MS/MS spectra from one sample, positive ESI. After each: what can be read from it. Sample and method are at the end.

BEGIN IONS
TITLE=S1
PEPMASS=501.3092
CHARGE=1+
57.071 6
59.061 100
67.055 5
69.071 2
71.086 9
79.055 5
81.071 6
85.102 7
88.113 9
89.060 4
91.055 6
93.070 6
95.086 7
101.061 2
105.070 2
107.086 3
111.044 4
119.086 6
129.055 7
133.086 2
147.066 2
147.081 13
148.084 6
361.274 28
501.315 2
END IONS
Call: Low-mass fragments fit 119.086 C9H11+, 95.086 C7H11+, 93.070 C7H9+, 91.055 C7H7+, 88.113 C5H14N+, 85.102 C6H13+, 81.071 C6H9+, 79.055 C6H7+, 71.086 C5H11+, 59.061 C2H7N2+, 57.071 C4H9+. No formula scored well. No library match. RT = 3.0 min

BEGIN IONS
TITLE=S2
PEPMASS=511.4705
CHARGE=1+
55.055 5 C4H7+
57.071 74 C4H9+
59.061 30
69.071 4 C5H9+
71.086 100 C5H11+
72.089 3
83.050 13 C5H7O+
85.102 67 C6H13+
88.113 5
89.060 59
91.929 6
97.101 2
99.118 10 C7H15+
101.060 41 C5H9O2+
111.044 32 C6H7O2+
111.117 3
113.133 10 C8H17+
129.055 40 C6H9O3+
133.086 26
147.065 31 C6H11O4+
177.113 4
287.005 5
311.258 24 C19H35O3+
327.202 31
329.268 8 C19H37O4+
343.068 9
399.129 4
465.378 3
END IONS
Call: Best ion formula, uncertain: C32H63O4+. Class: Fatty Acyls. Estimated probability 0.83. RT = 3.6 min

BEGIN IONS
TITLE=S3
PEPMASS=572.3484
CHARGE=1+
59.061 28
60.082 10 C3H10N+
86.097 22 C5H12N+
88.113 3
89.060 5
91.931 33
102.128 3
104.108 100 C5H14NO+
125.000 13
128.913 2
133.087 4
147.080 4
159.081 12 C11H11O+
184.074 29
189.032 13
245.093 10
258.111 26
504.337 5
540.323 15 C27H52KNO5P+
572.355 15 C28H56KNO6P+ precursor
END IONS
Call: A weak lead: LPC O-20:2, C28H56NO6P, [M+K]+. Estimated probability 0.57. RT = 4.4 min

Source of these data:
Source: Homo sapiens
Mass spectrometer: Q-Exactive
Study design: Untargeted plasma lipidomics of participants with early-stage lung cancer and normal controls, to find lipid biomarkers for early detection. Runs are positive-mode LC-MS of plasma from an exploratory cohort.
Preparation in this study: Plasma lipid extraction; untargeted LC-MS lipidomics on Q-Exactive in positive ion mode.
Material: plasma
Method: positive mode LC-MS, Q-Exactive
Clinical group: normal control
Data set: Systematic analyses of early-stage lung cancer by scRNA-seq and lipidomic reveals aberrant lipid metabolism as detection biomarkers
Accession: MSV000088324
